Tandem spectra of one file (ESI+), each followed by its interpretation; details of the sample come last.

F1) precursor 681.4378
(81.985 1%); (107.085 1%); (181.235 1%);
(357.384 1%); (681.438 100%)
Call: Tentative composition C32H66NaO13+. This ion alone may not settle the call. Retention 7.5 min.

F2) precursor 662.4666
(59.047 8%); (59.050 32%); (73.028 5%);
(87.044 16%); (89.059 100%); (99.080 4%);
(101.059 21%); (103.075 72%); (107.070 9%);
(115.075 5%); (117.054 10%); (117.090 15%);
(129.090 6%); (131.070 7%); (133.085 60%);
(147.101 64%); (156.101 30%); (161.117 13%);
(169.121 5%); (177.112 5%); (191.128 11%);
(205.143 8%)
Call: Tentative composition C31H68NO13+. Class: Organooxygen compounds. Retention 6.7 min.
Assigned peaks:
- 59.050: C3H7O+
- 73.028: C3H5O2+
- 87.044: C4H7O2+
- 89.059: C4H9O2+
- 99.080: C6H11O+
- 101.059: C5H9O2+
- 103.075: C5H11O2+
- 107.070: C4H11O3+
- 115.075: C6H11O2+
- 117.054: C5H9O3+
- 117.090: C6H13O2+
- 129.090: C7H13O2+
- 131.070: C6H11O3+
- 133.085: C6H13O3+
- 147.101: C7H15O3+
- 156.101: C8H14NO2+
- 161.117: C8H17O3+
- 169.121: C10H17O2+
- 177.112: C8H17O4+
- 191.128: C9H19O4+
- 205.143: C10H21O4+

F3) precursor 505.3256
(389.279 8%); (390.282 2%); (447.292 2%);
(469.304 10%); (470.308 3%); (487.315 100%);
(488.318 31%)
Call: Likely formula C28H44N2O6 ([M+H]+, ion C28H45N2O6+). Retention 6.8 min.
Assigned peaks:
- 389.279: C23H37N2O3+ (loss of C5H8O3)
- 469.304: C28H41N2O4+ (loss of 2 H2O)
- 487.315: C28H43N2O5+ (loss of H2O)

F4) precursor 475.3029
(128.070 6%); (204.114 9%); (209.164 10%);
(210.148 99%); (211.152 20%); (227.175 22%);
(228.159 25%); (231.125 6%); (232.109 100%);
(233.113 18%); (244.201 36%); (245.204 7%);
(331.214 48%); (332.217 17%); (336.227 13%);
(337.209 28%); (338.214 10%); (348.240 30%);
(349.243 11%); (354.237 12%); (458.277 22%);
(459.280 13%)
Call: Losses from the precursor: NH3 to 458.277. Fragments with one fitting formula: 128.070 C6H10NO2+. Candidate ion formulas, none certain: C27H40N4NaO2+ (78% of fragment height). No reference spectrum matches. Retention 5.1 min.

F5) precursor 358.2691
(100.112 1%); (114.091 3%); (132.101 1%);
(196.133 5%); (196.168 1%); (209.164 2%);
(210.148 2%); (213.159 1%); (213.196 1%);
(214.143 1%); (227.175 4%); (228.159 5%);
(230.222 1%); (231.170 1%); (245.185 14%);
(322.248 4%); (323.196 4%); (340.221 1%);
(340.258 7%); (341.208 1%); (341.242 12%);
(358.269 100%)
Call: Likely 6-[6-(6-aminohexanoylamino)hexanoylamino]hexanoic acid, NCCCCCC(=O)NCCCCCC(=O)NCCCCCC(=O)O (C18H35N3O4, [M+H]+). Retention 3.0 min.
Assigned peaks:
- 100.112: C6H14N+
- 114.091: C6H12NO+
- 196.133: C11H18NO2+ (loss of C7H18N2O2)
- 196.168: C12H22NO+ (loss of C6H14N2O3)
- 209.164: C12H21N2O+ (loss of C6H15NO3)
- 210.148: C12H20NO2+ (loss of C6H16N2O2)
- 213.159: C11H21N2O2+ (loss of C7H15NO2)
- 213.196: C12H25N2O+ (loss of C6H11NO3)
- 214.143: C11H20NO3+ (loss of C7H16N2O)
- 227.175: C12H23N2O2+ (loss of C6H13NO2)
- 228.159: C12H22NO3+ (loss of C6H14N2O)
- 230.222: C12H28N3O+ (loss of C6H8O3)
- 231.170: C11H23N2O3+ (loss of C7H13NO)
- 245.185: C12H25N2O3+ (loss of C6H11NO)
- 322.248: C18H32N3O2+ (loss of 2 H2O)
- 340.258: C18H34N3O3+ (loss of H2O)
- 341.242: C18H33N2O4+ (loss of NH3)
- 358.269: precursor
Ranked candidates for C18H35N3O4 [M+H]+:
- 6-[6-(6-aminohexanoylamino)hexanoylamino]hexanoic acid, NCCCCCC(=O)NCCCCCC(=O)NCCCCCC(=O)O, p=0.75
- something else, p=0.25

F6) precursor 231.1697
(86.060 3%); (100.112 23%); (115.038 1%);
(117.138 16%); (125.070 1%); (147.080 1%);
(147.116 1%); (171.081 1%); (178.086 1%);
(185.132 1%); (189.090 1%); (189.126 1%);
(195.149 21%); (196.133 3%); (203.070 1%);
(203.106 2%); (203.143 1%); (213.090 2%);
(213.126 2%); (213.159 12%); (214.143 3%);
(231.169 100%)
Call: Tentatively 5-(6-aminohexylamino)-5-oxopentanoic acid, NCCCCCCNC(=O)CCCC(=O)O (C11H22N2O3, [M+H]+). Class: Fatty Acyls. Retention 1.1 min.
Assigned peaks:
- 86.060: C4H8NO+ (loss of C7H15NO2)
- 100.112: C6H14N+ (loss of C5H9NO3)
- 117.138: C6H17N2+ (loss of C5H6O3)
- 125.070: C6H9N2O+ (loss of C5H14O2)
- 195.149: C11H19N2O+ (loss of 2 H2O)
- 196.133: C11H18NO2+ (loss of H2O + NH3)
- 213.159: C11H21N2O2+ (loss of H2O)
- 214.143: C11H20NO3+ (loss of NH3)
- 231.169: precursor
Ranked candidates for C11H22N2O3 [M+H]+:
- 5-(6-aminohexylamino)-5-oxopentanoic acid, NCCCCCCNC(=O)CCCC(=O)O, p=0.70
- something else, p=0.30

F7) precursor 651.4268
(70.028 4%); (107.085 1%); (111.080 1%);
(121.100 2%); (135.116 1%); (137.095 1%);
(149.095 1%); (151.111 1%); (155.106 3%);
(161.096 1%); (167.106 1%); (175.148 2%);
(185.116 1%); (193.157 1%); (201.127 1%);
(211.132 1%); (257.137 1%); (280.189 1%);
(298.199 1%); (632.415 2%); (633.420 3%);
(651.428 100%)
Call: Likely formula C31H64O12 ([M+Na]+, ion C31H64NaO12+). This ion alone may not settle the call. Retention 7.9 min.
Assigned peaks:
- 107.085: C8H11+
- 111.080: C7H11O+
- 121.100: C9H13+
- 135.116: C10H15+
- 137.095: C9H13O+
- 149.095: C10H13O+
- 151.111: C10H15O+
- 155.106: C9H15O2+
- 161.096: C11H13O+
- 167.106: C10H15O2+
- 175.148: C13H19+
- 185.116: C10H17O3+
- 193.157: C13H21O+
- 201.127: C14H17O+
- 211.132: C12H19O3+
- 257.137: C13H21O5+
- 651.428: precursor

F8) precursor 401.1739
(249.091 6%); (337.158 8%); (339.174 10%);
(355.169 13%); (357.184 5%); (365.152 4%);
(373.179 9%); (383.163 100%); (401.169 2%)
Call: Losses from the precursor: H2O to 383.163, CH2O2 to 355.169. Candidate ion formulas, none certain: C26H25O4+ (100% of fragment height). If C26H25O4+: fragments: 383.163 C26H23O3+, 373.179 C25H25O3+, 365.152 C26H21O2+, 357.184 C25H25O2+, 355.169 C25H23O2+, 339.174 C25H23O+, 337.158 C25H21O+, 249.091 C17H13O2+. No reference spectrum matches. Retention 4.6 min.

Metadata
Source given for the study: environmental samples
MS platform: LTQ Orbitrap Elite
Material: sea spray aerosol on filter
Title: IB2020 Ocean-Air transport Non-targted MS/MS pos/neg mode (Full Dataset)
